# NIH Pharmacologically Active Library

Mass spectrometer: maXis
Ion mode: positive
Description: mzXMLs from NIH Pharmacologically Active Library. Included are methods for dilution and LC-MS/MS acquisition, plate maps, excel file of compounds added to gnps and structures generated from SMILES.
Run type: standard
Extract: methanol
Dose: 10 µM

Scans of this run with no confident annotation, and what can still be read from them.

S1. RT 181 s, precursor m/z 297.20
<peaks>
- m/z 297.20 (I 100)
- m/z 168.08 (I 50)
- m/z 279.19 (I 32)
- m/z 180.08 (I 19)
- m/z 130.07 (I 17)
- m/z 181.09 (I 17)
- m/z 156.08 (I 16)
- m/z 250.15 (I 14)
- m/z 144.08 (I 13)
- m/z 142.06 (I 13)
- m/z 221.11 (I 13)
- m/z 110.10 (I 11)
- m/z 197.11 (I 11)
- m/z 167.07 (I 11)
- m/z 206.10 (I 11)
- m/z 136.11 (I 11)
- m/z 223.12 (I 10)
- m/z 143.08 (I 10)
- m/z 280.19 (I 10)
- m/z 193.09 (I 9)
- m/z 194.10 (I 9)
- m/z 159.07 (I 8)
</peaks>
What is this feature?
Best ion formula, uncertain: C19H25N2O+. A better scan would help confirm this.

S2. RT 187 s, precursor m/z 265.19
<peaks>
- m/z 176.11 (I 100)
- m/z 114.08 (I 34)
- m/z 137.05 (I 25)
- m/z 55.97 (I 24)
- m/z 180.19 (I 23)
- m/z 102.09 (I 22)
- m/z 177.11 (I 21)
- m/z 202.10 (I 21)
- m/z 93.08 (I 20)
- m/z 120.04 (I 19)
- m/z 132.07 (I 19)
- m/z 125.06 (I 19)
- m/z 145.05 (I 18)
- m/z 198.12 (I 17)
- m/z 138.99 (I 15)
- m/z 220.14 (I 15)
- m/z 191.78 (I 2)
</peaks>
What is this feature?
Best ion formula, uncertain: C15H25N2O2+.

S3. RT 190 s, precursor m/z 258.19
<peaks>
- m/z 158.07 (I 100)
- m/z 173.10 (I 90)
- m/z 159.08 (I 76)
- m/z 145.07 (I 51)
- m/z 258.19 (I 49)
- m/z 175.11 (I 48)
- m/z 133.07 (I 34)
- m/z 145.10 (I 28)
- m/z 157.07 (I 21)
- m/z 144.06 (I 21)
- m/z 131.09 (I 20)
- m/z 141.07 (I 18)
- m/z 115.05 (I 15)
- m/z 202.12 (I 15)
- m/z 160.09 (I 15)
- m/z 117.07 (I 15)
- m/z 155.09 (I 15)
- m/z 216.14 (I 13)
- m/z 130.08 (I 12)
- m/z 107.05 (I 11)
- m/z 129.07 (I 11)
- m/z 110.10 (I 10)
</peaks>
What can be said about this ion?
[M+H]+ of C17H23NO; best candidate, uncertain: SKF-10, C=CCN1CCC2(C)c3cc(O)ccc3CC1C2C. Estimated probability 0.51.
Ranked candidates for C17H23NO [M+H]+: SKF-10, C=CCN1CCC2(C)c3cc(O)ccc3CC1C2C, p=0.51; C=CCN1C(C)CC2(C)CC1Cc1ccc(O)cc12, p=0.07; something else, p=0.42

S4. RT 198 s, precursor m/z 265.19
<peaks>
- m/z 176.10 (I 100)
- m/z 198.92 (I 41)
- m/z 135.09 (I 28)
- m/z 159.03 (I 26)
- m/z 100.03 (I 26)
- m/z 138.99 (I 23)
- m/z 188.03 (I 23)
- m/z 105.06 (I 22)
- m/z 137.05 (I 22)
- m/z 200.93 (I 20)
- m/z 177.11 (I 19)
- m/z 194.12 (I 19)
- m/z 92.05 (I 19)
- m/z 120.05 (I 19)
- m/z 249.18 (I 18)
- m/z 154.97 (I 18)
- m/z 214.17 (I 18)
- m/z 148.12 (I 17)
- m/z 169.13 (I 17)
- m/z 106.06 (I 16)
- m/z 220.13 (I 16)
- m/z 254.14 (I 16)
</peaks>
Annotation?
Best ion formula, uncertain: C15H25N2O2+.

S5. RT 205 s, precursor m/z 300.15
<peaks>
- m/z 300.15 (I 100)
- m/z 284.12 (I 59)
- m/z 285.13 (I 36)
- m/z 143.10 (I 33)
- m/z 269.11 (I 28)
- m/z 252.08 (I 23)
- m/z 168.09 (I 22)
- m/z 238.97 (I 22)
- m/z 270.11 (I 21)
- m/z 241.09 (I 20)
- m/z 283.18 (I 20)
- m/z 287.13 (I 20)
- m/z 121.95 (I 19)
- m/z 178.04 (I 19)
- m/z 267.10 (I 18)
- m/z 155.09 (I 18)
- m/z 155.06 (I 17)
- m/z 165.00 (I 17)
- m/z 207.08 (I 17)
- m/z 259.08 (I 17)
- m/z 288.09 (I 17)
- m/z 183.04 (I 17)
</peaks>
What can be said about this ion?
Best ion formula, uncertain: C14H23ClN3O2+. A better scan would help confirm this.

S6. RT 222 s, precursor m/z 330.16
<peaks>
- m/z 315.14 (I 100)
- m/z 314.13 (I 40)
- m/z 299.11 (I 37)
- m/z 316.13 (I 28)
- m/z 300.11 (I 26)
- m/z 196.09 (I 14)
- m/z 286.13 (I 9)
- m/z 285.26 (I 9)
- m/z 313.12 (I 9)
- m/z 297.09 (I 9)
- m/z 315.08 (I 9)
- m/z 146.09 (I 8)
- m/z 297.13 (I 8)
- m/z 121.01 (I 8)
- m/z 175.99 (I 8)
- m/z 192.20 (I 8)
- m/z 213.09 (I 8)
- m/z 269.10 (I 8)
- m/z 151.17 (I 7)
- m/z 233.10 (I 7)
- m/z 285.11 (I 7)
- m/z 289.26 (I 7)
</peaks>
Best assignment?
Tentatively cloperastine, Clc1ccc(C(OCCN2CCCCC2)c2ccccc2)cc1 or a related isomer (C20H24ClNO, [M+H]+). A better scan would help confirm this. Estimated probability 0.69.
Ranked candidates for C20H24ClNO [M+H]+: cloperastine, Clc1ccc(C(OCCN2CCCCC2)c2ccccc2)cc1, p=0.36; something else, p=0.64

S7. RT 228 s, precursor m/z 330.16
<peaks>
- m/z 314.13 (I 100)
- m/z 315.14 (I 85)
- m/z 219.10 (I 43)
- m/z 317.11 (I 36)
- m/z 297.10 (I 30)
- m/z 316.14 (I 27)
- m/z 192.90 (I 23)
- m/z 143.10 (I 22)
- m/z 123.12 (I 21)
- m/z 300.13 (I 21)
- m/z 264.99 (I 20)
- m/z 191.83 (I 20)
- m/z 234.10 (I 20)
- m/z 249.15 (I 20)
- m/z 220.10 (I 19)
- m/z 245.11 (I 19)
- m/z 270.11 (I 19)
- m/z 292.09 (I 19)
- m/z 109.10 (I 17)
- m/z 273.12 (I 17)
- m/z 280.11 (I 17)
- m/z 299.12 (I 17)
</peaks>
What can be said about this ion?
Best ion formula, uncertain: C20H25ClNO+. A better scan would help confirm this.

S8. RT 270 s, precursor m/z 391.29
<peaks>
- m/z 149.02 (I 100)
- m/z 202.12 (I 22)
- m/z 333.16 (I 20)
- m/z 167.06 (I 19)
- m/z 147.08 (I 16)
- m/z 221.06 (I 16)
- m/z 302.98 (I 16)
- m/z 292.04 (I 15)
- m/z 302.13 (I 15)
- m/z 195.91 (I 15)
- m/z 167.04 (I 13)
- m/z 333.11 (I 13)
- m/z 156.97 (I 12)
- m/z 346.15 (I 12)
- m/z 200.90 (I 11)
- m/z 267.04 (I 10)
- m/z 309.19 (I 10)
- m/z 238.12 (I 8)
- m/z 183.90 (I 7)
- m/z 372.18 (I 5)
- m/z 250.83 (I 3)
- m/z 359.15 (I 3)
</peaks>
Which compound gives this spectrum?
Best ion formula, uncertain: C24H39O4+. A better scan would help confirm this.

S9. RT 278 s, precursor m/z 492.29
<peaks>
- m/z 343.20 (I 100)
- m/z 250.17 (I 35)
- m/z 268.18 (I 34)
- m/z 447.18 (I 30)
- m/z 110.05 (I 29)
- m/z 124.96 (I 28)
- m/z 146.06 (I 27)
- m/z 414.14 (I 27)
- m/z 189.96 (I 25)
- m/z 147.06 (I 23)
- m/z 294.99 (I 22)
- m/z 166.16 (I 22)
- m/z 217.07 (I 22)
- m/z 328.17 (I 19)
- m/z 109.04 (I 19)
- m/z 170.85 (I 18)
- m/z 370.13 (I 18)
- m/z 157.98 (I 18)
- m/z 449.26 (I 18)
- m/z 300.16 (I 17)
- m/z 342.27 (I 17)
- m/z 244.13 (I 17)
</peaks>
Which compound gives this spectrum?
C30H35F2N3O, seen as [M+H]+; assigned to Lidoflazine, Cc1cccc(C)c1NC(=O)CN1CCN(CCCC(c2ccc(F)cc2)c2ccc(F)cc2)CC1.

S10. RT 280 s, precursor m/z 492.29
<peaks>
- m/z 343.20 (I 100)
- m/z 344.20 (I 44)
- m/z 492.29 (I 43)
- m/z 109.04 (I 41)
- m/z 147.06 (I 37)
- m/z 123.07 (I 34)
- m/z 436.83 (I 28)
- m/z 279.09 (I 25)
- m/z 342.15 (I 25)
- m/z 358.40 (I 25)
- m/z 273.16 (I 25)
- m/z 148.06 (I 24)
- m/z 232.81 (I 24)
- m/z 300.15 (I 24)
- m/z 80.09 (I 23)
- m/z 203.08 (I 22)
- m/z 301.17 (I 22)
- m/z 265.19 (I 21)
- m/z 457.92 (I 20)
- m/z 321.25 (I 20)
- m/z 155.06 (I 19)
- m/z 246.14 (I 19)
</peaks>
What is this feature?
C30H35F2N3O, seen as [M+H]+; assigned to Lidoflazine, Cc1cccc(C)c1NC(=O)CN1CCN(CCCC(c2ccc(F)cc2)c2ccc(F)cc2)CC1. A better scan would help confirm this. Estimated probability 0.93.
Ranked candidates for C30H35F2N3O [M+H]+: Lidoflazine, Cc1cccc(C)c1NC(=O)CN1CCN(CCCC(c2ccc(F)cc2)c2ccc(F)cc2)CC1, p=0.93; something else, p=0.07

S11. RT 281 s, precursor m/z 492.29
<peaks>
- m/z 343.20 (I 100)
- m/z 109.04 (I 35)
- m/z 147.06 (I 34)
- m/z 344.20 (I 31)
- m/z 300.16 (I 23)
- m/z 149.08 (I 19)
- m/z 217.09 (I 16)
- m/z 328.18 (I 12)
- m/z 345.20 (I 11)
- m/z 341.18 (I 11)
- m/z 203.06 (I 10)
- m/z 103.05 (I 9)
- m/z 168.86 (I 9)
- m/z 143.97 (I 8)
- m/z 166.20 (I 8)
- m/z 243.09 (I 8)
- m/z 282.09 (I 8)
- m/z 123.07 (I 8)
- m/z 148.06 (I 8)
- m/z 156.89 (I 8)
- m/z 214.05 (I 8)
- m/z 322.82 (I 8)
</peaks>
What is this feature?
[M+H]+ of C30H35F2N3O; best candidate, uncertain: Lidoflazine, Cc1cccc(C)c1NC(=O)CN1CCN(CCCC(c2ccc(F)cc2)c2ccc(F)cc2)CC1. Estimated probability 0.58.
Ranked candidates for C30H35F2N3O [M+H]+: Lidoflazine, Cc1cccc(C)c1NC(=O)CN1CCN(CCCC(c2ccc(F)cc2)c2ccc(F)cc2)CC1, p=0.58; something else, p=0.42

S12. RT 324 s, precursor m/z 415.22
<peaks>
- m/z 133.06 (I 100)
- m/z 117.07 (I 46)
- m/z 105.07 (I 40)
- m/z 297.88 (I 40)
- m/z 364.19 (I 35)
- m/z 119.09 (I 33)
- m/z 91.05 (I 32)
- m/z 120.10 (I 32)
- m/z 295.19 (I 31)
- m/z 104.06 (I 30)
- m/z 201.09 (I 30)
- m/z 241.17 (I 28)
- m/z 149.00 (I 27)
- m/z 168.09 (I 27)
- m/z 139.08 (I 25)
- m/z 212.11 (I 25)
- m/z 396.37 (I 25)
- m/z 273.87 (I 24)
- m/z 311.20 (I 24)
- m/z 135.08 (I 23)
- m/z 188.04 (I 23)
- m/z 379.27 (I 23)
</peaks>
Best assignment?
Best ion formula, uncertain: C24H31O6+. A better scan would help confirm this.

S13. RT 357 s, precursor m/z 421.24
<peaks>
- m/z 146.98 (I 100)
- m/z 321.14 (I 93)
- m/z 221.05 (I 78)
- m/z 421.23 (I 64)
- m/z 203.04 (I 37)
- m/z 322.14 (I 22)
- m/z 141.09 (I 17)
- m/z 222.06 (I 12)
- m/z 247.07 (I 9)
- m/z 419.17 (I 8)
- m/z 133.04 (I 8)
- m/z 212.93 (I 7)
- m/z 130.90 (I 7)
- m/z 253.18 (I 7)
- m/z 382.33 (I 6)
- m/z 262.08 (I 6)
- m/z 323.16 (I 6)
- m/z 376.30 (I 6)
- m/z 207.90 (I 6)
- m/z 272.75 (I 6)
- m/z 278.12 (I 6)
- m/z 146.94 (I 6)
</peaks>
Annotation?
Likely Tri(butoxyethyl)phosphate, CCCCOCCOP(=O)(OCCOCCCC)OCCOCCCC or a close isomer (C18H39O7P, [M+Na]+). A better scan would help confirm this. Estimated probability 0.73.
Ranked candidates for C18H39O7P [M+Na]+: Tri(butoxyethyl)phosphate, CCCCOCCOP(=O)(OCCOCCCC)OCCOCCCC, p=0.44; something else, p=0.56

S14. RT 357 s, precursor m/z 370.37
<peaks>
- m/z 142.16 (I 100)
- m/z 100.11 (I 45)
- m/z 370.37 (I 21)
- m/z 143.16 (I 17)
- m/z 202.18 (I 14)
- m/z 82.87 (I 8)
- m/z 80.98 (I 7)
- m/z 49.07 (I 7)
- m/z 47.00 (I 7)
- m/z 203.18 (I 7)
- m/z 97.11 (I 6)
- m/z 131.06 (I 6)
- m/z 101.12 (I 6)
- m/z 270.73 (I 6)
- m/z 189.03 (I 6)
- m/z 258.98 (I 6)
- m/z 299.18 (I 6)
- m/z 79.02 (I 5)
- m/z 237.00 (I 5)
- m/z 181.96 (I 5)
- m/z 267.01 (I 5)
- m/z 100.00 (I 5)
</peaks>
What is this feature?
Best ion formula, uncertain: C23H48NO2+. A better scan would help confirm this. Estimated probability 0.74.

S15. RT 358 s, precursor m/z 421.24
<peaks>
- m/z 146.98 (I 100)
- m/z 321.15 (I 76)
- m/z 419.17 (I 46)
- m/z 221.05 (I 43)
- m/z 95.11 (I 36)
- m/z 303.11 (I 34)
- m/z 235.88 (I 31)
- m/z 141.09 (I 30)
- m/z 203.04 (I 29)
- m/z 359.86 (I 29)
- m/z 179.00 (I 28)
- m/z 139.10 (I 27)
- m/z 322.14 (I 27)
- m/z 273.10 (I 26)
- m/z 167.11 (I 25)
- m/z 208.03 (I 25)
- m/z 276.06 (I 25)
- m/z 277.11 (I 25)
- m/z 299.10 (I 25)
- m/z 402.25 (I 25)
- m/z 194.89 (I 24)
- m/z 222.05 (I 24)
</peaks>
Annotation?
Best ion formula, uncertain: C18H39NaO7P+. A better scan would help confirm this.
